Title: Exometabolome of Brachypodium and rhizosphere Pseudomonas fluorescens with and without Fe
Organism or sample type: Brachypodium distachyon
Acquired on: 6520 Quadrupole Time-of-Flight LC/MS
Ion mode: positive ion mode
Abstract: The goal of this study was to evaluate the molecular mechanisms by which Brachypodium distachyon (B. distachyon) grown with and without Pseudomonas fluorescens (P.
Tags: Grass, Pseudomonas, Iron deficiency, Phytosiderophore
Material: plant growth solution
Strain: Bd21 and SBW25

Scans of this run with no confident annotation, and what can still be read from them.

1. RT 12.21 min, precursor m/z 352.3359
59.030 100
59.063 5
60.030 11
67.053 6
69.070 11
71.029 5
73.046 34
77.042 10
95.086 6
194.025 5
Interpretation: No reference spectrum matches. Formula: undetermined. Small ions: 95.086 C7H11+, 69.070 C5H9+, 67.053 C5H7+.

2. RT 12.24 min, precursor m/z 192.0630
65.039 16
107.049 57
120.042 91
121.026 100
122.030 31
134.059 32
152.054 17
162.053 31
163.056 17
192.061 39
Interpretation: Tentative composition C10H10NO3+.

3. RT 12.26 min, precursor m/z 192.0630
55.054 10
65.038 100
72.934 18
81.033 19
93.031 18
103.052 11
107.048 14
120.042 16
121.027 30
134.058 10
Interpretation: Tentative composition C10H10NO3+. A better scan would help confirm this.
Annotated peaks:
m/z 134.058 C8H8NO+
m/z 121.027 C7H5O2+
m/z 107.048 C7H7O+
m/z 81.033 C5H5O+
m/z 65.038 C5H5+
m/z 55.054 C4H7+

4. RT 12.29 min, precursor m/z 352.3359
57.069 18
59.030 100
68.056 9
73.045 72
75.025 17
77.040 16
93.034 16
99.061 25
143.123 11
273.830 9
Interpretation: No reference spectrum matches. Formula: undetermined. Small ions: 57.069 C4H9+.

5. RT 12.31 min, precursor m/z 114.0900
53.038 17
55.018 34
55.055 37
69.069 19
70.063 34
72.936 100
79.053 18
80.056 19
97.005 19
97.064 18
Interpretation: Composition C6H12NO+; not identified further. Some main peaks are unassigned, so the spectrum may be mixed.

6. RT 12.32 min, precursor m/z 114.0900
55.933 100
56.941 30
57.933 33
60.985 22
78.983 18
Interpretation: Likely inorganic or metal-containing ion.

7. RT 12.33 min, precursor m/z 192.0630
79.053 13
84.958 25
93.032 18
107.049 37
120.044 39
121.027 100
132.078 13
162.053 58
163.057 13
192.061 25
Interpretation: Tentative composition C10H10NO3+. A better scan would help confirm this.
Annotated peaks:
m/z 162.053 C9H8NO2+
m/z 121.027 C7H5O2+
m/z 120.044 C7H6NO+
m/z 107.049 C7H7O+
m/z 93.032 C6H5O+
m/z 79.053 C6H7+

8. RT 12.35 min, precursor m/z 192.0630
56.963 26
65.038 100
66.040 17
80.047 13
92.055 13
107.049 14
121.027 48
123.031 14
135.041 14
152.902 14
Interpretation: Tentative composition C10H10NO3+.

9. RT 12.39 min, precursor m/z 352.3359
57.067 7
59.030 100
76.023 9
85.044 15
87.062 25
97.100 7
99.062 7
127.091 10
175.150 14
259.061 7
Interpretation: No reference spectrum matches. Formula: undetermined. Small ions: 97.100 C7H13+.

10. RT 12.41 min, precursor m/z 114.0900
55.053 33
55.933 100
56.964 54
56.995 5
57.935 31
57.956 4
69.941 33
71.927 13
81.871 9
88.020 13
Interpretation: Likely inorganic or metal-containing ion.

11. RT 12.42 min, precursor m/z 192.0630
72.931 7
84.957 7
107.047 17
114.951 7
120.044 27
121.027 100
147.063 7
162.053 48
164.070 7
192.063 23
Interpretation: Tentative composition C10H10NO3+.
Annotated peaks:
m/z 192.063 precursor
m/z 162.053 C9H8NO2+
m/z 121.027 C7H5O2+
m/z 120.044 C7H6NO+

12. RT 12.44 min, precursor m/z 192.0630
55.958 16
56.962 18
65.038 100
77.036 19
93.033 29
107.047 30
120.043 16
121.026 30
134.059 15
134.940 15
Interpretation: Tentative composition C10H10NO3+. A better scan would help confirm this.
Annotated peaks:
m/z 134.059 C8H8NO+
m/z 120.043 C7H6NO+
m/z 107.047 C7H7O+
m/z 93.033 C6H5O+
m/z 65.038 C5H5+

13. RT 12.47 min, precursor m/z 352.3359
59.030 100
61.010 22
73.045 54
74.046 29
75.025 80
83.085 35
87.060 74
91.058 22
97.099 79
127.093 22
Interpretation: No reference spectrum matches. Formula: undetermined. Small ions: 97.099 C7H13+, 83.085 C6H11+.

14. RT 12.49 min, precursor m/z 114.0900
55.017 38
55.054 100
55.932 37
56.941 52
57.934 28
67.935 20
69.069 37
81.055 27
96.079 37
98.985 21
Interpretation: C6H12NO+; most likely C6H11NO as [M+H]+. No structure assigned.

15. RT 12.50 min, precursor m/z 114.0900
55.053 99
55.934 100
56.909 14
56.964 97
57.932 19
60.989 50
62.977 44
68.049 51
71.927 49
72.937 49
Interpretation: Tentative composition C6H12NO+. A better scan would help confirm this. Some main peaks are unassigned, so the spectrum may be mixed.

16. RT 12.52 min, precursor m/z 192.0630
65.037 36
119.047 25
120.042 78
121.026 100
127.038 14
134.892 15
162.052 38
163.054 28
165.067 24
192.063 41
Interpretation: Tentative composition C10H10NO3+.
Annotated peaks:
m/z 192.063 precursor
m/z 127.038 C6H7O3+
m/z 121.026 C7H5O2+
m/z 120.042 C7H6NO+
m/z 119.047 C8H7O+
m/z 65.037 C5H5+

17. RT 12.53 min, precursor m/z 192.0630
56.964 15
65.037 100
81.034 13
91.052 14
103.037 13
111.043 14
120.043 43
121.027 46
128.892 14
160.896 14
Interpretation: Tentative composition C10H10NO3+. A better scan would help confirm this.
Annotated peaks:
m/z 121.027 C7H5O2+
m/z 120.043 C7H6NO+
m/z 111.043 C6H7O2+
m/z 81.034 C5H5O+
m/z 65.037 C5H5+

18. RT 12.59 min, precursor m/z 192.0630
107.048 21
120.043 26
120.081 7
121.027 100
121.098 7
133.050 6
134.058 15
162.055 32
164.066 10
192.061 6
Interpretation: Tentative composition C10H10NO3+.
Annotated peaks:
m/z 162.055 C9H8NO2+
m/z 134.058 C8H8NO+
m/z 121.027 C7H5O2+
m/z 120.043 C7H6NO+
m/z 107.048 C7H7O+

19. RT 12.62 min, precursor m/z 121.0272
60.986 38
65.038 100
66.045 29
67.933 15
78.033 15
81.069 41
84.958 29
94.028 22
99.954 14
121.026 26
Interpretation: Tentative composition C7H5O2+. Some main peaks are unassigned, so the spectrum may be mixed.

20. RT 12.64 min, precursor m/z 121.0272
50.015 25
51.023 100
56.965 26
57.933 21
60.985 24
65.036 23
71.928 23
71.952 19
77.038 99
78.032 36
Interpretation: C7H5O2+; most likely C7H4O2 as [M+H]+. No structure assigned.
Annotated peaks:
m/z 77.038 C6H5+
m/z 51.023 C4H3+
m/z 50.015 C4H2+•
Chance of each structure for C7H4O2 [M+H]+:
0.17 7-hydroxybicyclo[3.1.1]hepta-1(7),2,4-trien-6-one, O=C1c2cccc1c2O
0.08 cyclohexa-1,5-dien-3-yne-1-carboxylic acid, O=C(O)c1cc#ccc1
0.07 6-ethynylpyran-2-one, C#Cc1cccc(=O)o1
0.68 other

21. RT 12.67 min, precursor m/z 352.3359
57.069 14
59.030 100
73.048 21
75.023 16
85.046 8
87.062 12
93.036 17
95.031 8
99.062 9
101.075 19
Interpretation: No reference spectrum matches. Formula: undetermined. Small ions: 57.069 C4H9+.

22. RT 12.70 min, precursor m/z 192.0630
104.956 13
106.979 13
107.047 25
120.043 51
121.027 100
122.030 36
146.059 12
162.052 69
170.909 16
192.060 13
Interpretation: Tentative composition C10H10NO3+.

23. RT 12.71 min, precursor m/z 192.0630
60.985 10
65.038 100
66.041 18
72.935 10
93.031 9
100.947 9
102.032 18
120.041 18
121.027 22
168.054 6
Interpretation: Tentative composition C10H10NO3+.
Annotated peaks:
m/z 121.027 C7H5O2+
m/z 102.032 C7H4N+
m/z 65.038 C5H5+

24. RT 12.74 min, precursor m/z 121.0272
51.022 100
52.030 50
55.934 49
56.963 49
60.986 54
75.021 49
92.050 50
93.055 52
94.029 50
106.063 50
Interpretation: Tentative composition C7H5O2+. Some main peaks are unassigned, so the spectrum may be mixed.

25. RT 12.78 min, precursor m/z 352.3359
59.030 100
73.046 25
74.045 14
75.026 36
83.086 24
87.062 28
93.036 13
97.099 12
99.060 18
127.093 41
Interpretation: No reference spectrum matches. Formula: undetermined. Small ions: 83.086 C6H11+.

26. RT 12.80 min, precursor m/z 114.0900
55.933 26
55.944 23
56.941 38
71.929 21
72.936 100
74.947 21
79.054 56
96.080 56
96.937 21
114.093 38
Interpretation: C6H12NO+; most likely C6H11NO as [M+H]+. No structure assigned. Some main peaks are unassigned, so the spectrum may be mixed.

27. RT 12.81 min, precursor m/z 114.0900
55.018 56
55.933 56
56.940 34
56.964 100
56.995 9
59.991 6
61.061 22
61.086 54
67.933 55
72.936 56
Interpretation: Composition C6H12NO+; not identified further. A better scan would help confirm this. Some main peaks are unassigned, so the spectrum may be mixed.

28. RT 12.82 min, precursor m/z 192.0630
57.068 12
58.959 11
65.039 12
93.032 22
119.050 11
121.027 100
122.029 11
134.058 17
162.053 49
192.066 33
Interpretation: Tentative composition C10H10NO3+. A better scan would help confirm this.
Annotated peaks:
m/z 162.053 C9H8NO2+
m/z 134.058 C8H8NO+
m/z 121.027 C7H5O2+
m/z 93.032 C6H5O+
m/z 65.039 C5H5+

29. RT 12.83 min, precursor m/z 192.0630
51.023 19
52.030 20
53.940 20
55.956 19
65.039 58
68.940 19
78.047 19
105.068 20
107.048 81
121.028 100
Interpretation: Tentative composition C10H10NO3+. A better scan would help confirm this.
Annotated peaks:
m/z 121.028 C7H5O2+
m/z 107.048 C7H7O+
m/z 65.039 C5H5+
m/z 51.023 C4H3+

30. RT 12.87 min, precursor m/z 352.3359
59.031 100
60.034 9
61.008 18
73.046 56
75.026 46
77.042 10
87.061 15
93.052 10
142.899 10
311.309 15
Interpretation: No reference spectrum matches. Formula: undetermined.
